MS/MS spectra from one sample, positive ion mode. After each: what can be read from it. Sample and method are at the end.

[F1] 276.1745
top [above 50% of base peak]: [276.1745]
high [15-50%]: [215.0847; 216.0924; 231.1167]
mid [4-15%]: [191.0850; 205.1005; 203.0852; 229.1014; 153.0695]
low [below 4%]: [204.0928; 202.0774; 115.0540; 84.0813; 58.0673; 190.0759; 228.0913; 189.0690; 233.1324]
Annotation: Composition C20H22N+; not identified further. Estimated probability 1.00. It comes off at 45 s.
Assigned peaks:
  276.1745 = precursor
  231.1167 = C18H15+ (C2H7N lost)
  216.0924 = C17H12+•
  205.1005 = C16H13+ (C4H9N lost)
  203.0852 = C16H11+ (C4H11N lost)
  191.0850 = C15H11+ (C5H11N lost)
  189.0690 = C15H9+ (C5H13N lost)
  153.0695 = C12H9+
  115.0540 = C9H7+
  84.0813 = C5H10N+

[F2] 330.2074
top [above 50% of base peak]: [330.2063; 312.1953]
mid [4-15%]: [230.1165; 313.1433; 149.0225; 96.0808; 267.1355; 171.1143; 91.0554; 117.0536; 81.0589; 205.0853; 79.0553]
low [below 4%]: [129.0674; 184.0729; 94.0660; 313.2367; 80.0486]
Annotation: Ion C20H28NO3+, likely [M+H]+ of C20H27NO3; structure open. Estimated probability 0.87. It comes off at 46 s.
Assigned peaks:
  330.2063 = precursor
  312.1953 = C20H26NO2+ (H2O lost)
  230.1165 = C14H16NO2+
  205.0853 = C12H13O3+
  149.0225 = C8H5O3+
  117.0536 = C5H9O3+
  96.0808 = C6H10N+
  94.0660 = C6H8N+
  80.0486 = C5H6N+
Chance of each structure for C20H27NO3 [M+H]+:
  0.44 N-desethyloxybutynin, CCNCC#CCOC(=O)C(O)(c1ccccc1)C1CCCCC1
  0.04 Hetisine, C=C1CC23CC4C5C6(C)CC(O)CC57C(C2C(O)C1C(O)C37)N4C6
  0.52 not listed

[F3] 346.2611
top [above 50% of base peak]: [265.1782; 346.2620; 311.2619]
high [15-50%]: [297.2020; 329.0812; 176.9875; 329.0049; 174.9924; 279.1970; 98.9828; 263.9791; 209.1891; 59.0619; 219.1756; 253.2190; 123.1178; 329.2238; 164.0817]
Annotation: Low-mass fragments fit 123.1178 C9H15+. It comes off at 54 s.

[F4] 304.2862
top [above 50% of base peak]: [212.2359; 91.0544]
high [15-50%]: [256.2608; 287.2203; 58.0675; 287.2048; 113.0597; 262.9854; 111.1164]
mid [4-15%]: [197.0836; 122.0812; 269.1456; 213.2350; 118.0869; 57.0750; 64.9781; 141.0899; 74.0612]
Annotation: Low-mass fragments fit 122.0812 C4H12NO3+, 118.0869 C5H12NO2+, 91.0544 C7H7+. It comes off at 59 s.

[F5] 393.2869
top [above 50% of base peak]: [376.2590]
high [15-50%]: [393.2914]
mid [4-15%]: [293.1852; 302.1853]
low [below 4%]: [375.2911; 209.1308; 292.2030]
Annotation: [M+NH4]+ of C21H33N3O3; best candidate, uncertain: CC(C)(C)C(=O)Nc1cc(NC(=O)C(C)(C)C)cc(NC(=O)C(C)(C)C)c1. Estimated probability 0.64. It comes off at 60 s.
Assigned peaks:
  376.2590 = C21H34N3O3+ (NH3 lost)
  293.1852 = C16H25N2O3+
Chance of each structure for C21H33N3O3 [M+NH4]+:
  0.64 CC(C)(C)C(=O)Nc1cc(NC(=O)C(C)(C)C)cc(NC(=O)C(C)(C)C)c1
  0.05 N-[3,5-bis(2-methylbutanoylamino)phenyl]-2-methylbutanamide, CCC(C)C(=O)Nc1cc(NC(=O)C(C)CC)cc(NC(=O)C(C)CC)c1
  0.31 not listed

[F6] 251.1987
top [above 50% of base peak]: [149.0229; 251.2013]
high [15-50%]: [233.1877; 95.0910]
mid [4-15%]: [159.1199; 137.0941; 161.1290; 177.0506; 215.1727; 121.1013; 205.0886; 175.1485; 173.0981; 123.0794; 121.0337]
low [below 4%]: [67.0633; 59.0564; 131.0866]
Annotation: Ion formula probably C16H27O2+. This spectrum alone may not be enough to confirm it. It comes off at 64 s.

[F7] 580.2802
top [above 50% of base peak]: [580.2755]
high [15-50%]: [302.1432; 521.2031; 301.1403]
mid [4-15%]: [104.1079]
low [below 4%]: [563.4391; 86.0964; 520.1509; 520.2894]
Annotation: A weak lead: LPC 20:5, C28H48NO7P, [M+K]+. Another ion of the same compound would help confirm this. Estimated probability 0.63. It comes off at 68 s.
Assigned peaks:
  580.2755 = precursor
  521.2031 = C25H39KO7P+ (C3H9N lost)
  104.1079 = C5H14NO+
  86.0964 = C5H12N+

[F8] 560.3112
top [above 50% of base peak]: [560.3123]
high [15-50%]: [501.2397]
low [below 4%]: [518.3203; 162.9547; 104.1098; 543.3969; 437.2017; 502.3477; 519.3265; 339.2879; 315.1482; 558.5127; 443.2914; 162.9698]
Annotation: Precursor loses C3H9N to 501.2397. Tentative formulas, best first: C26H52KNO7P+ (64% of fragment height). It comes off at 100 s.

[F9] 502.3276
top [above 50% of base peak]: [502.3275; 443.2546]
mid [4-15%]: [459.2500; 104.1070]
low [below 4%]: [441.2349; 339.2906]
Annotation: Likely the lipid LPC O-16:1 (C24H50NO6P, [M+Na]+). Estimated probability 0.83. It comes off at 115 s.
Assigned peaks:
  502.3275 = precursor
  443.2546 = C21H41NaO6P+ (C3H9N lost)
  104.1070 = C5H14NO+

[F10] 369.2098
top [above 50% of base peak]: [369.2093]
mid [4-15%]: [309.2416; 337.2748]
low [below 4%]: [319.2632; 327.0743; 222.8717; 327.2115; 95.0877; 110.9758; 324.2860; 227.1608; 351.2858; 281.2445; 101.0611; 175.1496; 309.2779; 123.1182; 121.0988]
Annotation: Ion formula probably C20H33O4S+. It comes off at 120 s.

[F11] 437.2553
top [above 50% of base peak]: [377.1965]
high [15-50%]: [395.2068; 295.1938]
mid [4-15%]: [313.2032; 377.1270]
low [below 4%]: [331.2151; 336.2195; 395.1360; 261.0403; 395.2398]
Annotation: Ion formula probably C25H33N4O3+. Estimated probability 0.62. It comes off at 136 s.
Assigned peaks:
  395.2068 = C22H27N4O3+ (C3H6 lost)
  377.1965 = C22H25N4O2+ (C3H8O lost)
  295.1938 = C20H25NO+•

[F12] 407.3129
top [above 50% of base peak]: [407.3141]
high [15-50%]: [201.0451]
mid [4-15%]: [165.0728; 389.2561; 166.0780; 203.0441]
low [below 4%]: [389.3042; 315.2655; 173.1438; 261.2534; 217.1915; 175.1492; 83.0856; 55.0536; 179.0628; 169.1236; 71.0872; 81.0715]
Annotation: Precursor loses C6H10O4 to 261.2534. Low-mass fragments fit 83.0856 C6H11+, 55.0536 C4H7+. It comes off at 176 s.

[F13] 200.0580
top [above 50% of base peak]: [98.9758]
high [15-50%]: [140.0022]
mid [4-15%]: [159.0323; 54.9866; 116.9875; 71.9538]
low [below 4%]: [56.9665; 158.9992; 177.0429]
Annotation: Reads as calcium adduct ion (CaC7H14NO3+). Estimated probability 0.58. It comes off at 177 s.

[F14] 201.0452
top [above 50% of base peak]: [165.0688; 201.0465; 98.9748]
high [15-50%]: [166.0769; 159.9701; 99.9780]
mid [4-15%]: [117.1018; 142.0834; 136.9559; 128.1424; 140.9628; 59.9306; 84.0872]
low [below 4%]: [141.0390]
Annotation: Precursor loses HCl to 165.0688. It comes off at 177 s.

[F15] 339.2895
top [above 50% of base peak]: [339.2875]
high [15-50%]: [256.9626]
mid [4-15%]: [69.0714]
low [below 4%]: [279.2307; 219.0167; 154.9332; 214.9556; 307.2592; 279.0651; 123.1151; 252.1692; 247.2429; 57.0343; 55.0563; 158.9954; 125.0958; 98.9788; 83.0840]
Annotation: Composition C21H39O3+; not identified further. A better scan would help confirm this. It comes off at 180 s.

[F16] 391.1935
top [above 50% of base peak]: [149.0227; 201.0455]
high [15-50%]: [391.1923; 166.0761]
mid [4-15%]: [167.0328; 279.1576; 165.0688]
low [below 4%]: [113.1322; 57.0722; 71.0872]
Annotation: Composition C25H28ClN2+; not identified further. It comes off at 180 s.

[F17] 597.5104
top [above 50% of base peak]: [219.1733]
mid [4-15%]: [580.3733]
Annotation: Tentative formulas, best first: C36H69O6+ (76% of fragment height). The first would be C36H68O6 as [M+H]+. It comes off at 192 s.

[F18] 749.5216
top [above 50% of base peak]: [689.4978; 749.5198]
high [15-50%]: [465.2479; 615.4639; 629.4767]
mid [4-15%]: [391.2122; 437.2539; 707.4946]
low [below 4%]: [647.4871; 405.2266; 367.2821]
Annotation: Precursor loses C2H4O2 to 689.4978. Tentative formulas, best first: C43H73O10+ (89% of fragment height). It comes off at 192 s.

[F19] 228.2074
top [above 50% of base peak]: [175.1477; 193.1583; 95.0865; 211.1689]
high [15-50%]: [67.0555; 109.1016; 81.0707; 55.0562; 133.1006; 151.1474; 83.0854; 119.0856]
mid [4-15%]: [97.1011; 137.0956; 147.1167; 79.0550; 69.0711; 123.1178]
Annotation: Low-mass fragments fit 151.1474 C11H19+, 123.1178 C9H15+, 109.1016 C8H13+, 97.1011 C7H13+, 83.0854 C6H11+, 81.0707 C6H9+. It comes off at 200 s.

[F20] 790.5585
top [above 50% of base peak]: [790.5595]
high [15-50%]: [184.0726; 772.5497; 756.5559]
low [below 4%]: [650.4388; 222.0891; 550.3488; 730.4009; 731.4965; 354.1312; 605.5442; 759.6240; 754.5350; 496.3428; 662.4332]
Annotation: Ion formula probably C42H81NO10P+. Estimated probability 0.69. It comes off at 271 s.
Assigned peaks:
  790.5595 = precursor
  772.5497 = C42H79NO9P+ (H2O lost)
  650.4388 = C33H65NO9P+
  550.3488 = C27H53NO8P+
  222.0891 = C8H17NO4P+
  184.0726 = C5H15NO4P+

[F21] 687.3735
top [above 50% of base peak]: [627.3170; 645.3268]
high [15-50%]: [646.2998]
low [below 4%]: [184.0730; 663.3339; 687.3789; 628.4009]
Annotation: Precursor loses C3H6 to 645.3268. Tentative formulas, best first: C38H55O11+ (68% of fragment height). It comes off at 286 s.

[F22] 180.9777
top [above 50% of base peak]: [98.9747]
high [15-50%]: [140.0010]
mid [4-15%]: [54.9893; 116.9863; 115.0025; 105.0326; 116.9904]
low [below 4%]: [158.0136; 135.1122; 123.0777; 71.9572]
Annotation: Reads as inorganic or metal-containing ion. Estimated probability 0.80. It comes off at 305 s.

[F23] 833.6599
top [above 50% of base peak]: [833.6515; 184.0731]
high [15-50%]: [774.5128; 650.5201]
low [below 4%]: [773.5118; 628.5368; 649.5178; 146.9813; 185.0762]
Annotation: A weak lead: SM 44:6;O2, C49H89N2O6P, [M+H]+. Estimated probability 0.60. It comes off at 401 s.
Assigned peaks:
  833.6515 = precursor
  184.0731 = C5H15NO4P+

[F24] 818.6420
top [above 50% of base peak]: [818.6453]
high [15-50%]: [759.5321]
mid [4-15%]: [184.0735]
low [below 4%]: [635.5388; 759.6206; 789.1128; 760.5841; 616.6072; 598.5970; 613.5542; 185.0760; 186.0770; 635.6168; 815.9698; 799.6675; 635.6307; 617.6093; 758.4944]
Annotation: Ion formula probably C47H90NNaO6P+. Another ion of the same compound would help confirm this. It comes off at 464 s.

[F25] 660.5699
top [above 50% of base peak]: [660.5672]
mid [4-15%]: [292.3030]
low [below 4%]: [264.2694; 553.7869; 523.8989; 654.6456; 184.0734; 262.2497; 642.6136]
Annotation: Ion formula probably C40H79KNO3+. Another ion of the same compound would help confirm this. It comes off at 510 s.

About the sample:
Source: Homo sapiens
Preparation in this study: Serum lipid extraction.
Material: serum
Method: LC-QTOF positive mode
Clinical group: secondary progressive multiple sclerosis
Project: Metabolomics Workbench ST000688 - GNPS - Biomarkers for different types of Multiple Scelerosis (MS) (BMS vs SPMS lipidomics)
